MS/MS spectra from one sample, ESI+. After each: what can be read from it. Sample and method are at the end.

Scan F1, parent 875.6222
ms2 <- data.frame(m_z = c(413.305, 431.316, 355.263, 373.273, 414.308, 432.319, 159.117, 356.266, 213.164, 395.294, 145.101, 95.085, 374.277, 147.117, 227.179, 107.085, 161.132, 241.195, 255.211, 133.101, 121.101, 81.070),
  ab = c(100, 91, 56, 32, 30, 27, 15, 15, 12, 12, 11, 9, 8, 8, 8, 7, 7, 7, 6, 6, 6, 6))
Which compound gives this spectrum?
Small ions: 159.117 C12H15+, 145.101 C11H13+, 95.085 C7H11+. No confident formula. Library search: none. Eluted at 4.4 min.

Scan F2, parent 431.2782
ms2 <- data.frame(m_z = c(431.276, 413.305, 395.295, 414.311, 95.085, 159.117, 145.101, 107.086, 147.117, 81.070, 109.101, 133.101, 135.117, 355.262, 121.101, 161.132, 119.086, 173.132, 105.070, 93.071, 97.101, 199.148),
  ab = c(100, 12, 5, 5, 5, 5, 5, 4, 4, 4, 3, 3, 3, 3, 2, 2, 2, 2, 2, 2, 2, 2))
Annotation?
Assigned ions: 159.117 C12H15+, 95.085 C7H11+. Best ion formula, uncertain: C24H40NaO5+. Confidence 0.59. Eluted at 4.4 min.

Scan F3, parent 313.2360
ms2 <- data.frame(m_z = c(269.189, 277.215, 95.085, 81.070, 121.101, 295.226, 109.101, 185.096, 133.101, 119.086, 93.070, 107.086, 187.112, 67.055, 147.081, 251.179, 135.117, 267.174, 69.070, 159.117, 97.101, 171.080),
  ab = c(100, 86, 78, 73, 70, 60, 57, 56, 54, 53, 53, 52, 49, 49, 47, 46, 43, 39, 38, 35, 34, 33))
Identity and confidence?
Neutral losses: H2O to 295.226, 2 H2O to 277.215. Composition C18H33O4+; not identified further. Confidence 1.00. Eluted at 4.5 min.

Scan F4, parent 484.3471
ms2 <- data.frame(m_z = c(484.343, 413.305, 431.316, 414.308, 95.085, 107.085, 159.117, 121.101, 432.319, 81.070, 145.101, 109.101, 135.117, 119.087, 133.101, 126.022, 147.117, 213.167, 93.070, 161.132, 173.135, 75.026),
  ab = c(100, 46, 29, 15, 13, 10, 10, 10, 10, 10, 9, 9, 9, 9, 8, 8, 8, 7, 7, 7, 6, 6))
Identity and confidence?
Small ions: 159.117 C12H15+, 107.085 C8H11+, 95.085 C7H11+. No confident formula. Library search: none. Eluted at 4.4 min.

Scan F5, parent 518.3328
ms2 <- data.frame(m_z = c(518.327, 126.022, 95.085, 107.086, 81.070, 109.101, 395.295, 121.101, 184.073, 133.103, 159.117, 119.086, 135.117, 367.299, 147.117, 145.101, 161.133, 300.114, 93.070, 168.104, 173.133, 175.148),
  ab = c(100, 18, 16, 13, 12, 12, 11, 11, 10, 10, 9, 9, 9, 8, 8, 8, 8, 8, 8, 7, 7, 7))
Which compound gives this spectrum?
Small ions: 107.086 C8H11+, 95.085 C7H11+, 81.070 C6H9+. No confident formula. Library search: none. Eluted at 4.5 min.

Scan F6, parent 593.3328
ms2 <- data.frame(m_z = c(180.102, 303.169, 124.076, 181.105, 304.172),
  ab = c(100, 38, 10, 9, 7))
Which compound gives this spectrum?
Peaks explained: 303.169 C17H23N2O3+, 180.102 C10H14NO2+, 124.076 C7H10NO+. Tentatively Urobilinogen, CCC1=C(C)C(Cc2[nH]c(Cc3[nH]c(CC4NC(=O)C(C)=C4CC)c(C)c3CCC(=O)O)c(CCC(=O)O)c2C)NC1=O (C33H44N4O6, [M+H]+). Confidence 0.65. Eluted at 4.5 min.
Structure candidates for C33H44N4O6 [M+H]+, most likely first: Urobilinogen, CCC1=C(C)C(Cc2[nH]c(Cc3[nH]c(CC4NC(=O)C(C)=C4CC)c(C)c3CCC(=O)O)c(CCC(=O)O)c2C)NC1=O 0.65; CCC1=C(C)C(Cc2[nH]c(Cc3[nH]c(CC4NC(=O)C(CC)=C4C)c(C)c3CCC(=O)O)c(CCC(=O)O)c2C)NC1=O 0.06; something else 0.29

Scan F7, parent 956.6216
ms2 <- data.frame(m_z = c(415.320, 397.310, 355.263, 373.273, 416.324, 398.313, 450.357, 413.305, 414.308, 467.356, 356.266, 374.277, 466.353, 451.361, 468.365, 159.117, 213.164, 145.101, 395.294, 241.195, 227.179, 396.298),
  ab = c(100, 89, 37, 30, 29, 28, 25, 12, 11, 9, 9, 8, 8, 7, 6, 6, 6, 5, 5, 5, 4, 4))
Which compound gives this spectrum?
Best ion formula, uncertain: C51H91NO13P+. Confidence 0.66. Eluted at 4.4 min.

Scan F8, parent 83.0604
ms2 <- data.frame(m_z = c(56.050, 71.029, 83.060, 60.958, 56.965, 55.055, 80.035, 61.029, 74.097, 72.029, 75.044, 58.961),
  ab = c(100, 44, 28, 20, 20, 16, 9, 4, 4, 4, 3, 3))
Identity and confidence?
Neutral losses: HCN to 56.050. Tentatively Fomepizole, Cc1cn[nH]c1 (C4H6N2, [M+H]+). Likely class: Azoles. Confidence 0.67. Eluted at 4.5 min.
Structure candidates for C4H6N2 [M+H]+, most likely first: Fomepizole, Cc1cn[nH]c1 0.67; 4-methylimidazole, Cc1cnc[nH]1 0.07; something else 0.26

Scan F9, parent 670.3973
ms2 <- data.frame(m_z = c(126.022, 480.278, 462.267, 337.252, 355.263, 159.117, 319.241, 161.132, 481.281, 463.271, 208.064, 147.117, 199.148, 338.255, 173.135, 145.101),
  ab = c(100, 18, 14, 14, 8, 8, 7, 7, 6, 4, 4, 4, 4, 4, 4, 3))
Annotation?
Best ion formula, uncertain: C35H60NO9S+. Confidence 0.72. Eluted at 4.5 min.

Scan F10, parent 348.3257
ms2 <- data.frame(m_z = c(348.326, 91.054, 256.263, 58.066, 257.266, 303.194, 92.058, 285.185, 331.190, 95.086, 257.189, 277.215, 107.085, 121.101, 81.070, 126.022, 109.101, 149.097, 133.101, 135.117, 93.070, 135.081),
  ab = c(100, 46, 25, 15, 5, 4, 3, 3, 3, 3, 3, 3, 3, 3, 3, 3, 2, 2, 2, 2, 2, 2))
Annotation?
Fragment formulas: 256.263 C16H34NO+, 95.086 C7H11+, 91.054 C7H7+, 58.066 C3H8N+. C23H42NO+; most likely C23H42NO as [M]+. No structure assigned. Likely class: Benzene and substituted derivatives. Confidence 0.89. Eluted at 4.4 min.
Structure candidates for C23H42NO [M]+, most likely first: C[N+](C)(CCCCCCCCCCCCCCO)Cc1ccccc1 (in silico) 0.18; something else 0.82

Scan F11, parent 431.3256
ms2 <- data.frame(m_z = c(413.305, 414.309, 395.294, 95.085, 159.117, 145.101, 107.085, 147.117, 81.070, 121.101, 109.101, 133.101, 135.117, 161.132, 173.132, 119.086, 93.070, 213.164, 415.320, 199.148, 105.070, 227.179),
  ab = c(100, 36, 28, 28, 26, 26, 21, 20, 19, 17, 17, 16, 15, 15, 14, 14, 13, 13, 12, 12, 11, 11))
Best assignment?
Small ions: 159.117 C12H15+, 145.101 C11H13+, 95.085 C7H11+. No confident formula. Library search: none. Eluted at 4.4 min.

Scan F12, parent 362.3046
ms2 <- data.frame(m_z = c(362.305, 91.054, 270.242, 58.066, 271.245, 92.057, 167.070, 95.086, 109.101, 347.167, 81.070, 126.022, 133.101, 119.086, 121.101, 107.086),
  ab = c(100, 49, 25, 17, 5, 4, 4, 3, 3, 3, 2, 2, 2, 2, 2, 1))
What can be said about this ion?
Main product ions: 270.242 C16H32NO2+, 109.101 C8H13+, 95.086 C7H11+, 91.054 C7H7+, 81.070 C6H9+, 58.066 C3H8N+. Likely C[N+](C)(CCCCCCCCCCCCCC(=O)O)Cc1ccccc1 or a close isomer (C23H40NO2, [M]+). Likely class: Benzene and substituted derivatives. Confidence 0.74. Eluted at 4.4 min.
Structure candidates for C23H40NO2 [M]+, most likely first: C[N+](C)(CCCCCCCCCCCCCC(=O)O)Cc1ccccc1 0.74; something else 0.26

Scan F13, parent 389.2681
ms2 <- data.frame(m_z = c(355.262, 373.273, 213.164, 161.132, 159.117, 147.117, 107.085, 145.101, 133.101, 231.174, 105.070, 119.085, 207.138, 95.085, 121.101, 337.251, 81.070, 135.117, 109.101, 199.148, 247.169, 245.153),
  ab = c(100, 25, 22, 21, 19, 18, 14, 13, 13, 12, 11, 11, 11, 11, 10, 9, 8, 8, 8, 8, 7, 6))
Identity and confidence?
Main product ions: 213.164 C16H21+, 161.132 C12H17+. Composition C24H37O4+; not identified further. Confidence 1.00. Eluted at 4.3 min.

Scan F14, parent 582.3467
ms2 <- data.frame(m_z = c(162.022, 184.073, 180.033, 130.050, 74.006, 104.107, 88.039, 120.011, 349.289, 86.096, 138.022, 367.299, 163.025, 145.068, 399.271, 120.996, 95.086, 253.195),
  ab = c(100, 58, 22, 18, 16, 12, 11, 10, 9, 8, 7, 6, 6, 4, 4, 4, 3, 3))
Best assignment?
Small ions: 130.050 C5H8NO3+, 104.107 C5H14NO+, 88.039 C3H6NO2+. Ranked ion formulas (unconfirmed): C31H52NO7S+ (score 0.19, explains 100%). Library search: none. Eluted at 4.4 min.

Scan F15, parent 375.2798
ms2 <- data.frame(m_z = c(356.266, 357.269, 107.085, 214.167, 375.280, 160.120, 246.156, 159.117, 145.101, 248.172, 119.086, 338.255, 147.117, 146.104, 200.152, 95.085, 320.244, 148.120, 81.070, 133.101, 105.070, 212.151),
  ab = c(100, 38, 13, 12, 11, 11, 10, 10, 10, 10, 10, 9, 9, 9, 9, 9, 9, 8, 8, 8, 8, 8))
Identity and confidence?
Small ions: 159.117 C12H15+, 145.101 C11H13+, 107.085 C8H11+. No confident formula. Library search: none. Eluted at 4.3 min.

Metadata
Sample origin: Mus musculus
Instrument: Q-Exactive
Preparation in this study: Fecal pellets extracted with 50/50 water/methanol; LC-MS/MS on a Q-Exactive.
Setting: In chamber
Medium: high-fat diet
Latitude and longitude as deposited: 32.84 N, 117.26 W
Dose: 4 weeks
Time: collection 5
Cage: 9
Material: feces
Extract: 50/50 water/methanol
Genotype: LDLR knockout
Treatment: intermittent hypoxia (IHH)
Data set: Mouse Fecal Metabolites
